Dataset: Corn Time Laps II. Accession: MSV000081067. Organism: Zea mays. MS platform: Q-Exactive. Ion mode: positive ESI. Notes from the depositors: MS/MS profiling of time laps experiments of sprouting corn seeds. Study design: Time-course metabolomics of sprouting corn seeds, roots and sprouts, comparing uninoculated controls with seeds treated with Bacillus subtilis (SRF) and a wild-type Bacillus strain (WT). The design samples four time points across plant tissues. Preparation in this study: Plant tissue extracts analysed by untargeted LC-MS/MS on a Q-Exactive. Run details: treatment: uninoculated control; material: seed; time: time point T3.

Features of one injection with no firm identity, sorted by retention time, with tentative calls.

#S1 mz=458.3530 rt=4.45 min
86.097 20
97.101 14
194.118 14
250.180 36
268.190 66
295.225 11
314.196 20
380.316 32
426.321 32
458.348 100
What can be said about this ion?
By mass alone: 97.101 C7H13+, 86.097 C5H12N+.

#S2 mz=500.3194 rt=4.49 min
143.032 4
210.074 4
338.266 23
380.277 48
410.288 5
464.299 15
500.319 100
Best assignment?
C24H47NNaO8+; most likely C24H47NO8 as [M+Na]+. No structure assigned. This ion alone may not settle the call.
Peak formulas, by exact mass: 143.032 = C4H8NaO4+; 210.074 = C8H13NNaO4+; 338.266 = C18H37NNaO3+ (C6H10O5 lost); 500.319 = C24H47NNaO8+ (precursor)

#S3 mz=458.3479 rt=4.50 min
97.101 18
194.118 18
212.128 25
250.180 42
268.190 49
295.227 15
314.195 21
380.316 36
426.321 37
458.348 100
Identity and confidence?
Neutral losses: CH4O to 426.321. Tentative formulas, best first: C25H48NO6+ (96% of fragment height). The first would be C25H47NO6 as [M+H]+. Assuming C25H48NO6+: peaks explained: 426.321 C24H44NO5+, 380.316 C23H42NO3+, 314.195 C16H28NO5+, 295.227 C18H31O3+, 268.190 C15H26NO3+, 250.180 C15H24NO2+, 212.128 C11H18NO3+, 194.118 C11H16NO2+, 97.101 C7H13+.

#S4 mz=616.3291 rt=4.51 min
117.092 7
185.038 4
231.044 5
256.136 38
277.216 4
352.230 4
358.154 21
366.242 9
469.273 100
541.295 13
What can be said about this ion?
Neutral losses: C2H5NO2 to 541.295. By mass alone: 117.092 C6H13O2+.

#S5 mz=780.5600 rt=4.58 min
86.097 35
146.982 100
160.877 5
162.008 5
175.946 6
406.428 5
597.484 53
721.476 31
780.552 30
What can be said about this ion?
Tentative composition C44H79NO8P+.
Peak formulas, by exact mass: 86.097 = C5H12N+; 721.476 = C41H70O8P+ (C3H9N lost); 780.552 = C44H79NO8P+ (precursor)

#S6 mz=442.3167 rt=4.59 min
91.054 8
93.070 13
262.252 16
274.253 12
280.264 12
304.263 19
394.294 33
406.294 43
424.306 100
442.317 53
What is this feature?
C24H44NO6+; most likely C24H43NO6 as [M+H]+. No structure assigned.
Peak formulas, by exact mass: 91.054 = C7H7+; 93.070 = C7H9+; 262.252 = C18H32N+ (C6H12O6 lost); 274.253 = C19H32N+ (C5H12O6 lost); 280.264 = C18H34NO+ (C6H10O5 lost); 304.263 = C20H34NO+ (C4H10O5 lost); 394.294 = C23H40NO4+ (CH4O2 lost); 406.294 = C24H40NO4+ (2 H2O lost); 424.306 = C24H42NO5+ (H2O lost); 442.317 = C24H44NO6+ (precursor)

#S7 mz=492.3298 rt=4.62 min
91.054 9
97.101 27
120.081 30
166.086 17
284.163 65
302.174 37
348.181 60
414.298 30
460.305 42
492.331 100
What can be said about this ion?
Tentative composition C28H46NO6+.
Peak formulas, by exact mass: 91.054 = C7H7+; 97.101 = C7H13+; 120.081 = C8H10N+; 166.086 = C9H12NO2+; 284.163 = C15H24O5+•; 302.174 = C18H24NO3+ (C10H22O3 lost); 348.181 = C19H26NO5+ (C9H20O lost); 460.305 = C27H42NO5+ (CH4O lost); 492.331 = C28H46NO6+ (precursor)

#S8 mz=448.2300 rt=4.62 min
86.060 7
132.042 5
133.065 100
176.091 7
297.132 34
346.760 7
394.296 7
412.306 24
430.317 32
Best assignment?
C24H34NO7+; most likely C24H30O7 as [M+NH4]+. No structure assigned. A better scan would help confirm this.
Peak formulas, by exact mass: 133.065 = C9H9O+; 176.091 = C7H14NO4+; 297.132 = C15H21O6+ (C9H13NO lost)

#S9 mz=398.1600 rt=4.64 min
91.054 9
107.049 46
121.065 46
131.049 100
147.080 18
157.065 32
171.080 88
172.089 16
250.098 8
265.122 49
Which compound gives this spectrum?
Tentative formulas, best first: C22H24NO6+ (90% of fragment height). The first would be C22H23NO6 as [M+H]+. Assuming C22H24NO6+: peaks explained: 265.122 C18H17O2+, 171.080 C12H11O+, 157.065 C11H9O+, 147.080 C10H11O+, 131.049 C9H7O+, 121.065 C8H9O+, 107.049 C7H7O+, 91.054 C7H7+.

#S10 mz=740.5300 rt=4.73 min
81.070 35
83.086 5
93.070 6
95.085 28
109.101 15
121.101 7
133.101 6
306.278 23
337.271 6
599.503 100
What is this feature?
By mass alone: 133.101 C10H13+, 121.101 C9H13+, 109.101 C8H13+, 95.085 C7H11+, 93.070 C7H9+, 83.086 C6H11+, 81.070 C6H9+.

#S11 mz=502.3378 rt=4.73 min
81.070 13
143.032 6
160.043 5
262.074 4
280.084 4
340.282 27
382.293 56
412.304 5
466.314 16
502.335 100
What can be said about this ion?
By mass alone: 81.070 C6H9+.

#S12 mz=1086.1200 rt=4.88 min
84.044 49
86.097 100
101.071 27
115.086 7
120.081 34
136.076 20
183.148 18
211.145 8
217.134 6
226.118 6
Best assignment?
By mass alone: 120.081 C8H10N+, 115.086 C5H11N2O+, 101.071 C4H9N2O+, 86.097 C5H12N+, 84.044 C4H6NO+.

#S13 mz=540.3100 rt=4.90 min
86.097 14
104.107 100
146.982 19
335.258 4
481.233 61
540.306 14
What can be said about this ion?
By mass alone: 104.107 C5H14NO+, 86.097 C5H12N+.

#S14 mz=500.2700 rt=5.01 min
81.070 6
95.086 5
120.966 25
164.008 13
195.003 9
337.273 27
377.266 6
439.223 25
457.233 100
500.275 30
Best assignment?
Tentatively the lipid LPE 18:2 (C23H44NO7P, [M+Na]+).
Peak formulas, by exact mass: 81.070 = C6H9+; 95.086 = C7H11+; 164.008 = C2H8NNaO4P+; 195.003 = C3H9NaO6P+; 377.266 = C21H38NaO4+ (C2H6NO3P lost); 439.223 = C21H37NaO6P+ (C2H7NO lost); 457.233 = C21H39NaO7P+ (C2H5N lost); 500.275 = C23H44NNaO7P+ (precursor)

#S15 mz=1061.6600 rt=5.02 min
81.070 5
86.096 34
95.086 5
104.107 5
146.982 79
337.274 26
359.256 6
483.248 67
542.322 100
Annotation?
Composition C52H100N2NaO14P2+; not identified further. Class: Glycerophospholipids.
Peak formulas, by exact mass: 81.070 = C6H9+; 86.096 = C5H12N+; 95.086 = C7H11+; 104.107 = C5H14NO+; 146.982 = C2H5NaO4P+

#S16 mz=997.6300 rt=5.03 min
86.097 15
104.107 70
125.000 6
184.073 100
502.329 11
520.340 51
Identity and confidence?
By mass alone: 104.107 C5H14NO+, 86.097 C5H12N+.

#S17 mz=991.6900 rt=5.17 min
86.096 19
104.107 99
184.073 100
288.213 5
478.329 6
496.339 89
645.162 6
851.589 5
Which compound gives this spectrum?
By mass alone: 104.107 C5H14NO+, 86.096 C5H12N+.

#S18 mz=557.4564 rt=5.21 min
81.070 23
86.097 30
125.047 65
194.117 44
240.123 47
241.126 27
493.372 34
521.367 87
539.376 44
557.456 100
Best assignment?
By mass alone: 86.097 C5H12N+, 81.070 C6H9+.

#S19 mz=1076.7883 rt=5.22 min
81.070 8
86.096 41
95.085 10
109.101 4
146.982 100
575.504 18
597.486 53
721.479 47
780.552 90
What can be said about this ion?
By mass alone: 95.085 C7H11+, 86.096 C5H12N+, 81.070 C6H9+.

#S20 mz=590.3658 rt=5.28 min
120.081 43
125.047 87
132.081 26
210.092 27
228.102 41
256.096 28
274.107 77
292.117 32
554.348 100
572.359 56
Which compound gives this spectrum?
Tentative composition C33H52NO8+.
Peak formulas, by exact mass: 120.081 = C8H10N+; 125.047 = C6H7NO2+•; 132.081 = C9H10N+; 210.092 = C14H12NO+; 228.102 = C14H14NO2+; 256.096 = C15H14NO3+; 274.107 = C15H16NO4+; 292.117 = C15H18NO5+; 554.348 = C33H48NO6+ (2 H2O lost); 572.359 = C33H50NO7+ (H2O lost)

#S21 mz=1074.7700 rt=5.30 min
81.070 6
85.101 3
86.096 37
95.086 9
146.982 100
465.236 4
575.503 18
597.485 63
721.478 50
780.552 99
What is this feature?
C58H108NO16+; most likely C29H52O8 as [2M+NH4]+. No structure assigned. This ion alone may not settle the call.
Peak formulas, by exact mass: 81.070 = C6H9+; 86.096 = C5H12N+; 95.086 = C7H11+; 721.478 = C37H69O13+; 780.552 = C40H78NO13+

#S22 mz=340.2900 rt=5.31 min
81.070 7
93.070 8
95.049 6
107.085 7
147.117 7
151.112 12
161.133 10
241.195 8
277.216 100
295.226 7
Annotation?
By mass alone: 107.085 C8H11+, 93.070 C7H9+, 81.070 C6H9+.

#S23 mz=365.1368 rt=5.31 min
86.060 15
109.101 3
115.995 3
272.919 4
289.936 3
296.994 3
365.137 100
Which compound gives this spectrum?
Tentative composition C20H22NaO5+. This ion alone may not settle the call.

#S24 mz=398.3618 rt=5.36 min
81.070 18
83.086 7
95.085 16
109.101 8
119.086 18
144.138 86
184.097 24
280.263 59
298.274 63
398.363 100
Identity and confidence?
Likely the lipid Cer 24:1;O2 (C24H47NO3, [M+H]+).
Peak formulas, by exact mass: 81.070 = C6H9+; 83.086 = C6H11+; 95.085 = C7H11+; 109.101 = C8H13+; 119.086 = C9H11+; 144.138 = C8H18NO+; 280.263 = C18H34NO+ (C6H14O2 lost); 298.274 = C18H36NO2+ (C6H12O lost); 398.363 = C24H48NO3+ (precursor)

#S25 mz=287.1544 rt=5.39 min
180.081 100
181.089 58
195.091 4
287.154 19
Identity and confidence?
C20H19N2+; most likely C20H18N2 as [M+H]+. No structure assigned.
Peak formulas, by exact mass: 180.081 = C13H10N+ (C7H9N lost); 181.089 = C13H11N+•; 287.154 = C20H19N2+ (precursor)

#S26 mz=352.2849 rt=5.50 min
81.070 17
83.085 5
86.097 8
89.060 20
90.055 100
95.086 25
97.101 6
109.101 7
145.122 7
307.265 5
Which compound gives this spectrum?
Tentatively the lipid FA 18:2 amide of alanine (C21H37NO3, [M+H]+).
Peak formulas, by exact mass: 81.070 = C6H9+; 83.085 = C6H11+; 86.097 = C5H12N+; 90.055 = C3H8NO2+; 95.086 = C7H11+; 97.101 = C7H13+; 109.101 = C8H13+; 145.122 = C8H17O2+; 307.265 = C20H35O2+ (CH3NO lost)

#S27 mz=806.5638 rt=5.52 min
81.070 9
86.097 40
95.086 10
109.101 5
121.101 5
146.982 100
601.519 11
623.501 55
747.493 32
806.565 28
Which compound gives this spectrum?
C44H82NNaO8P+; most likely C44H82NO8P as [M+Na]+. No structure assigned. Class: Glycerophospholipids.
Peak formulas, by exact mass: 81.070 = C6H9+; 86.097 = C5H12N+; 95.086 = C7H11+; 109.101 = C8H13+; 121.101 = C9H13+; 146.982 = C2H5NaO4P+; 747.493 = C41H73NaO8P+ (C3H9N lost); 806.565 = C44H82NNaO8P+ (precursor)

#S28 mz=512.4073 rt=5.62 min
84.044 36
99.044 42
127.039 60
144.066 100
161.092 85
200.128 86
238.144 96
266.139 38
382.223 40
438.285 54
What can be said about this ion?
By mass alone: 144.066 C6H10NO3+, 84.044 C4H6NO+.

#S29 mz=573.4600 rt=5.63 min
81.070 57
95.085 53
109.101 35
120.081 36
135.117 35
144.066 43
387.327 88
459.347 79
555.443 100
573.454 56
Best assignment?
By mass alone: 144.066 C6H10NO3+, 135.117 C10H15+, 120.081 C8H10N+, 109.101 C8H13+, 95.085 C7H11+, 81.070 C6H9+.

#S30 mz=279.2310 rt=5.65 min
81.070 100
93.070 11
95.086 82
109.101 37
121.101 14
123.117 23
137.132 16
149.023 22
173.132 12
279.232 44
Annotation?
Likely the lipid FA 18:3 (C18H30O2, [M+H]+).
Peak formulas, by exact mass: 81.070 = C6H9+ (C12H22O2 lost); 93.070 = C7H9+ (C11H22O2 lost); 95.086 = C7H11+ (C11H20O2 lost); 109.101 = C8H13+ (C10H18O2 lost); 121.101 = C9H13+ (C9H18O2 lost); 123.117 = C9H15+ (C9H16O2 lost); 137.132 = C10H17+ (C8H14O2 lost); 279.232 = C18H31O2+ (precursor)

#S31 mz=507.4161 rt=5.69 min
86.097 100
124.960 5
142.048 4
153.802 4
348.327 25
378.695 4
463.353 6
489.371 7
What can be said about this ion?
C30H55N2O4+; most likely C30H54N2O4 as [M+H]+. No structure assigned. Class: Carboxylic acids and derivatives.
Peak formulas, by exact mass: 86.097 = C5H12N+; 348.327 = C23H42NO+ (C7H13NO3 lost); 463.353 = C27H47N2O4+ (C3H8 lost)

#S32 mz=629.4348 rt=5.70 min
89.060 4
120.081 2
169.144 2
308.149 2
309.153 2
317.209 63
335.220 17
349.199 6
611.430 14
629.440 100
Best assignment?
C36H62NaO7+; most likely C36H62O7 as [M+Na]+. No structure assigned.
Peak formulas, by exact mass: 317.209 = C18H30NaO3+; 611.430 = C36H60NaO6+ (H2O lost); 629.440 = C36H62NaO7+ (precursor)

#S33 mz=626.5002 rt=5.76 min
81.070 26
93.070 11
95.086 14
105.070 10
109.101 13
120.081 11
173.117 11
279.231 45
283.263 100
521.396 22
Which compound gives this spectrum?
Tentative composition C36H68NO7+. This ion alone may not settle the call.
Peak formulas, by exact mass: 81.070 = C6H9+; 93.070 = C7H9+; 95.086 = C7H11+; 105.070 = C8H9+; 109.101 = C8H13+; 173.117 = C9H17O3+; 279.231 = C18H31O2+; 283.263 = C18H35O2+

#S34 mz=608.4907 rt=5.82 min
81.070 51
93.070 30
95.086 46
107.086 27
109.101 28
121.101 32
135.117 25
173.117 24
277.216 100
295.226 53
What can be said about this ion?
Tentative composition C36H66NO6+.
Peak formulas, by exact mass: 81.070 = C6H9+; 93.070 = C7H9+; 95.086 = C7H11+; 107.086 = C8H11+; 109.101 = C8H13+; 121.101 = C9H13+; 135.117 = C10H15+; 173.117 = C9H17O3+; 277.216 = C18H29O2+; 295.226 = C18H31O3+
